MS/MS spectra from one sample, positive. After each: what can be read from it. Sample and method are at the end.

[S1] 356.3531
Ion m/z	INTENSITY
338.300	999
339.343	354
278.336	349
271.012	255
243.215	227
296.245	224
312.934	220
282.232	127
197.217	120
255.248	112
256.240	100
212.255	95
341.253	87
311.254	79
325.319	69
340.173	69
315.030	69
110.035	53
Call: Tentative composition C22H46NO2+. A better scan would help confirm this. Some main peaks are unassigned, so the spectrum may be mixed. It comes off at 2.0 min.

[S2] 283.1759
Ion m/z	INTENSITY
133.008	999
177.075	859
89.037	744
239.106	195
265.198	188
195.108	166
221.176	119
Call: Tentative composition C12H27O7+. A better scan would help confirm this. Some main peaks are unassigned, so the spectrum may be mixed. It comes off at 2.4 min.

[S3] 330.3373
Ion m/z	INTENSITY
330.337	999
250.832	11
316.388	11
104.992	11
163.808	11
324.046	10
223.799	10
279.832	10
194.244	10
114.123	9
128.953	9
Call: Tentative composition C20H44NO2+. It comes off at 1.7 min.

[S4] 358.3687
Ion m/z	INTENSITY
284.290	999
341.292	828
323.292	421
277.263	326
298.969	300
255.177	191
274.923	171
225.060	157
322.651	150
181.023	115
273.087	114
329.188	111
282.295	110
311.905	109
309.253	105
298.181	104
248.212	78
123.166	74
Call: Tentative composition C22H48NO2+. A better scan would help confirm this. Some main peaks are unassigned, so the spectrum may be mixed. It comes off at 2.1 min.

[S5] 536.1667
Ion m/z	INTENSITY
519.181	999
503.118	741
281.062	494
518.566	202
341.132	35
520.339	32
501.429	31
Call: Reads as siloxane background ion. A better scan would help confirm this. It comes off at 1.6 min.

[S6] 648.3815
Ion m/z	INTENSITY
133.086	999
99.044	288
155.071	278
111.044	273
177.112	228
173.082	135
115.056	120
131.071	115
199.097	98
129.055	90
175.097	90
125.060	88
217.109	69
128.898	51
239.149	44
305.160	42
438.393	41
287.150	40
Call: Ion C28H58NO15+, likely [M+NH4]+ of C28H54O15; structure open. It comes off at 2.4 min.
Peak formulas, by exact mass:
  305.160 C14H25O7+
  287.150 C14H23O6+
  239.149 C10H23O6+
  199.097 C10H15O4+
  177.112 C8H17O4+
  175.097 C8H15O4+
  173.082 C8H13O4+
  155.071 C8H11O3+
  133.086 C6H13O3+
  131.071 C6H11O3+
  129.055 C6H9O3+
  125.060 C7H9O2+
  111.044 C6H7O2+
  99.044 C5H7O2+

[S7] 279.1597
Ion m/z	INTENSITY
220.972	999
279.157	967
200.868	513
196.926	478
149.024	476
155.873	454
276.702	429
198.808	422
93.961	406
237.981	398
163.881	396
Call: Tentative composition C16H23O4+. A better scan would help confirm this. It comes off at 1.7 min.

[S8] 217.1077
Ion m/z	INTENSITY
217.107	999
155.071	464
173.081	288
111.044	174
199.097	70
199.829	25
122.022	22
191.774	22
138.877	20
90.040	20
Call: Mass differences fit H2O to 199.097. Formula candidates: C10H17O5+ (72% of fragment height). Top candidate: [M+H]+ of C10H16O5. Under C10H17O5+: fragment formulas: 199.097 C10H15O4+, 173.081 C8H13O4+, 155.071 C8H11O3+, 111.044 C6H7O2+. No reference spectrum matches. It comes off at 1.9 min.

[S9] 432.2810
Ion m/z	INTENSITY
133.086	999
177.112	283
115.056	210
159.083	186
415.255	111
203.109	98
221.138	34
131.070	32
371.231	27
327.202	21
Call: Likely Nonaethylene glycol, OCCOCCOCCOCCOCCOCCOCCOCCOCCO (C18H38O10, [M+NH4]+). It comes off at 2.4 min.
Structure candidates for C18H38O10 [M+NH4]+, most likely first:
  Nonaethylene glycol, OCCOCCOCCOCCOCCOCCOCCOCCOCCO 90%
  not listed 10%
Peak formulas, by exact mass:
  415.255 C18H39O10+ loss of NH3
  177.112 C8H17O4+ from *CCOCCOCCOCCO
  133.086 C6H13O3+ from *CCOCCOCCO

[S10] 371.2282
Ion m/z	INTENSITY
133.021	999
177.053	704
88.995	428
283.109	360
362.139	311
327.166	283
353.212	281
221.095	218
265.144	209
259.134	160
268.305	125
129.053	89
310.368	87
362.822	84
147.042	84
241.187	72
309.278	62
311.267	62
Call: Tentative composition C16H35O9+. A better scan would help confirm this. Some main peaks are unassigned, so the spectrum may be mixed. It comes off at 2.4 min.

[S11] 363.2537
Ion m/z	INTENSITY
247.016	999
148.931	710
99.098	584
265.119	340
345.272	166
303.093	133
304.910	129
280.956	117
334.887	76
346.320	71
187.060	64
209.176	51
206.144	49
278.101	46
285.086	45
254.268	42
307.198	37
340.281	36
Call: Tentative composition C22H35O4+. A better scan would help confirm this. Some main peaks are unassigned, so the spectrum may be mixed. It comes off at 2.1 min.

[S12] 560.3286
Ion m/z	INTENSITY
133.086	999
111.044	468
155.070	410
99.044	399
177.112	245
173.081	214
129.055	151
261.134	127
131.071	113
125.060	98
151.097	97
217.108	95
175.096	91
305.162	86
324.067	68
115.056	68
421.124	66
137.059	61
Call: Ion C24H50NO13+, likely [M+NH4]+ of C24H46O13; structure open. It comes off at 2.4 min.
Peak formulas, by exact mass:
  261.134 C12H21O6+
  217.108 C10H17O5+
  177.112 C8H17O4+
  175.096 C8H15O4+
  173.081 C8H13O4+
  155.070 C8H11O3+
  151.097 C6H15O4+
  137.059 C8H9O2+
  133.086 C6H13O3+
  131.071 C6H11O3+
  129.055 C6H9O3+
  125.060 C7H9O2+
  111.044 C6H7O2+
  99.044 C5H7O2+

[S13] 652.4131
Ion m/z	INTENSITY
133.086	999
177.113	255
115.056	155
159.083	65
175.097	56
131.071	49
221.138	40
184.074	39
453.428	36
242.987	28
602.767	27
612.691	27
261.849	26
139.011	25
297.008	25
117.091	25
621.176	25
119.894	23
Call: Likely HO-PEG14-OH, OCCOCCOCCOCCOCCOCCOCCOCCOCCOCCOCCOCCOCCOCCO (C28H58O15, [M+NH4]+). It comes off at 2.4 min.
Structure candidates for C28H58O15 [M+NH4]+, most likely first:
  HO-PEG14-OH, OCCOCCOCCOCCOCCOCCOCCOCCOCCOCCOCCOCCOCCOCCO 79%
  not listed 21%
Peak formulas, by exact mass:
  221.138 C10H21O5+ from *CCOCCOCCOCCOCCO
  177.113 C8H17O4+ from *CCOCCOCCOCCO
  175.097 C8H15O4+
  133.086 C6H13O3+ from *CCOCCOCCO
  131.071 C6H11O3+

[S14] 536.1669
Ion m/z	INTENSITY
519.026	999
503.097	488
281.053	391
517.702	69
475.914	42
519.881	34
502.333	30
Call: Reads as siloxane background ion. A better scan would help confirm this. It comes off at 2.0 min.

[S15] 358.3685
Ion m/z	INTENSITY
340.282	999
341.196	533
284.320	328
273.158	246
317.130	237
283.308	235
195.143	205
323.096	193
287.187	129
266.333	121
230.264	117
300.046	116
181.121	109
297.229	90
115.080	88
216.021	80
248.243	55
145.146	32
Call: Tentative composition C22H48NO2+. Some main peaks are unassigned, so the spectrum may be mixed. It comes off at 1.7 min.

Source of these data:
Sample origin: Homo sapiens
Instrument: LTQ Orbitrap Velos
Treatment: viral protein ORF3a plasmid
Time: 48 h
Material: cells
Strain: HEK293T
Dataset: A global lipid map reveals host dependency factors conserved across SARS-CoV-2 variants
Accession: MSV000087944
